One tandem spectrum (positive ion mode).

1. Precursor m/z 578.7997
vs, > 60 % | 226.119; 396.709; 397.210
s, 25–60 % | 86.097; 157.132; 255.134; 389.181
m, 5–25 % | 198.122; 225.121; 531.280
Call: By mass alone: 86.097 C5H12N+. Possible markers: 86.097 (leucine or isoleucine immonium). Formula: undetermined. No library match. It comes off at 210 s.

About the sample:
Source given for the study: food metagenome
Mass spectrometer: maXis
Preparation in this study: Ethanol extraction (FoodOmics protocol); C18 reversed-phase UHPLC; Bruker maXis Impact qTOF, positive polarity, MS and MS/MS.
Method: C18 reversed-phase UHPLC, maXis Impact, positive mode
Material: yogurt
Extract: ethanol
Project: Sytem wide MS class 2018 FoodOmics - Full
